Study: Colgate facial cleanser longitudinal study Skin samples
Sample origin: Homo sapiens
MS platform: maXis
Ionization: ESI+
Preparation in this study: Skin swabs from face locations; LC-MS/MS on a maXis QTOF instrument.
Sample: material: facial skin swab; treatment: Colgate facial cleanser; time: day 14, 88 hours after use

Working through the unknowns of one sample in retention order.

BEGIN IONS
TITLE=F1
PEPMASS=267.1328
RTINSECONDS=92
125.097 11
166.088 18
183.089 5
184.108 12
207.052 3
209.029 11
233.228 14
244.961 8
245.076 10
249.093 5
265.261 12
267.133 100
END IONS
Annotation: Tentative composition C13H19N2O4+. This scan alone may not settle the call.

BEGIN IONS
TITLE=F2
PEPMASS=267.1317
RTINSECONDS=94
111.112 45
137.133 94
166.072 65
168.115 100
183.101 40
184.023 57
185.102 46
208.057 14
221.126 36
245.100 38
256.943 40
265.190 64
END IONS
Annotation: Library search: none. Formula candidates: C13H19N2O4+, score 0.40. Losses from the precursor: CH2O2 to 221.126, C3H9N to 208.057.

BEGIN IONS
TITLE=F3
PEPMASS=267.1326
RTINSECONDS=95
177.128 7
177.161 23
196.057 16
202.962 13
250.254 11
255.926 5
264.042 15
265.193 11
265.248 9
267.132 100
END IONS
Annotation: Tentative composition C13H19N2O4+. This scan alone may not settle the call.

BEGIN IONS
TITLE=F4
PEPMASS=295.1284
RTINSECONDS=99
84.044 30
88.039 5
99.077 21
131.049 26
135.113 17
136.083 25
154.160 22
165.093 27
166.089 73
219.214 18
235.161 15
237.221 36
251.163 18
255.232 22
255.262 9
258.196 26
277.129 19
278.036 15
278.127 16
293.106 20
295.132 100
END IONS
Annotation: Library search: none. Formula: undetermined. Low-mass fragments fit 88.039 C3H6NO2+, 84.044 C4H6NO+.

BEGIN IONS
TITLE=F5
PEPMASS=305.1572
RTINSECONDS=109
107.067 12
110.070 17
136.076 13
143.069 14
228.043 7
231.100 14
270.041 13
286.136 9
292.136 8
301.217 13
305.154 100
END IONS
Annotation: Tentative composition C12H26NaO7+. This ion alone may not settle the call.

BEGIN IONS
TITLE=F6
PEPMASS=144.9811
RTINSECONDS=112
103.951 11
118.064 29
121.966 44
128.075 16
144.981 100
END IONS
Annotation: Reads as inorganic or metal-containing ion. (p = 0.80)

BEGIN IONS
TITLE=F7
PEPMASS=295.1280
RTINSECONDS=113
84.043 6
103.050 5 C3H7N2O2+
120.080 37 C8H10N+
121.085 14
130.050 8 C5H8NO3+
156.099 10
166.085 59 C9H12NO2+
167.092 9 C6H15O5+
169.851 9
177.092 9 C11H13O2+
183.087 8
212.102 7
212.986 8
219.208 8
234.234 6
235.247 10
237.124 7 C12H17N2O3+ (C2H2O2 lost)
237.216 10
249.121 5 C13H17N2O3+ (CH2O2 lost)
255.120 5
255.234 7
272.106 7
277.064 6
278.103 13 C14H16NO5+ (NH3 lost)
283.100 10
293.032 8
293.116 6
295.127 100 C14H19N2O5+ (precursor)
END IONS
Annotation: Tentatively Glutamylphenylalanine, NC(CCC(=O)NC(Cc1ccccc1)C(=O)O)C(=O)O (C14H18N2O5, [M+H]+). Likely class: Carboxylic acids and derivatives. (p = 0.57).
Ranked candidates for C14H18N2O5 [M+H]+: Glutamylphenylalanine, NC(CCC(=O)NC(Cc1ccccc1)C(=O)O)C(=O)O 57%; COC(=O)NCCC(=O)NC(Cc1ccccc1)C(=O)O 7%; CC(=O)NC(CO)C(=O)NC(Cc1ccccc1)C(=O)O 6%; not listed 30%

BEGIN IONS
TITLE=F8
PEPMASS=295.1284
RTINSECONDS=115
120.081 34 C8H10N+
136.077 11 C8H10NO+
139.116 6
166.087 100 C9H12NO2+
219.213 4
232.097 11 C13H14NO3+ (CH5NO2 lost)
235.089 4
249.122 5 C13H17N2O3+ (CH2O2 lost)
252.975 4
262.152 4
277.118 7 C14H17N2O4+ (H2O lost)
278.107 14
295.130 96 C14H19N2O5+ (precursor)
END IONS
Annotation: Tentatively Glutamylphenylalanine, NC(CCC(=O)NC(Cc1ccccc1)C(=O)O)C(=O)O (C14H18N2O5, [M+H]+). Likely class: Carboxylic acids and derivatives. (p = 0.61).
Ranked candidates for C14H18N2O5 [M+H]+: Glutamylphenylalanine, NC(CCC(=O)NC(Cc1ccccc1)C(=O)O)C(=O)O 61%; CC(=O)NC(CO)C(=O)NC(Cc1ccccc1)C(=O)O 3%; not listed 36%

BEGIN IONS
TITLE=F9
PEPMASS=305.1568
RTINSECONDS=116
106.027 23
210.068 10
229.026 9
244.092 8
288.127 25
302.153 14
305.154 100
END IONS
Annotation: The ion is C12H26NaO7+. This ion alone may not settle the call.

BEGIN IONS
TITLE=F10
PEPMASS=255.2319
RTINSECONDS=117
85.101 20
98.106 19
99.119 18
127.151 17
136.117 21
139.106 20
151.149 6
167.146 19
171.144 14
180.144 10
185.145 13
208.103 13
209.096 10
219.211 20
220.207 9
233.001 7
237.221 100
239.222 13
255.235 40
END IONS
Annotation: Likely formula C16H30O2 ([M+H]+, ion C16H31O2+).

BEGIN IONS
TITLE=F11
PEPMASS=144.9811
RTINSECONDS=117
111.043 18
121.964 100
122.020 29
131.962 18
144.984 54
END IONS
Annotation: Reads as inorganic or metal-containing ion. This scan alone may not settle the call. (p = 0.69)

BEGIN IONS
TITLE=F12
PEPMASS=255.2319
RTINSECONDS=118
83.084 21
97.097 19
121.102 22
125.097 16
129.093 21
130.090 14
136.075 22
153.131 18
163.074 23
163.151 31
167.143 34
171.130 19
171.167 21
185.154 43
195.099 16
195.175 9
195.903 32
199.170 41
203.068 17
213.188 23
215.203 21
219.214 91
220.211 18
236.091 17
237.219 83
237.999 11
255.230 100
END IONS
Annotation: The ion is C16H31O2+.

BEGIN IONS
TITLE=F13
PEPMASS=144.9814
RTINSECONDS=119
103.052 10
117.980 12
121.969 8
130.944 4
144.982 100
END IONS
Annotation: Tentative composition C2H7ClO3P+.

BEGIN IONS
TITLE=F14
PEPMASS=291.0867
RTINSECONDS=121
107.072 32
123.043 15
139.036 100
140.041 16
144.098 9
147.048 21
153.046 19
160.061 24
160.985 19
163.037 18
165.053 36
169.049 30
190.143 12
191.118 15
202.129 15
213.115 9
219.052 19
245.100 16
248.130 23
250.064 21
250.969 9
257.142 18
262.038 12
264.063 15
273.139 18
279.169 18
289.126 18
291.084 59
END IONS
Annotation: Likely formula C15H14O6 ([M+H]+, ion C15H15O6+). Some main peaks are unassigned, so the spectrum may be mixed.

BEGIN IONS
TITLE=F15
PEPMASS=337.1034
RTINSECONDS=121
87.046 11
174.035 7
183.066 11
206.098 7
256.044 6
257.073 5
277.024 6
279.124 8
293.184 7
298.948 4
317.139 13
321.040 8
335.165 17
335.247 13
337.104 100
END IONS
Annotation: Tentative composition C18H18NaO5+. This ion alone may not settle the call.
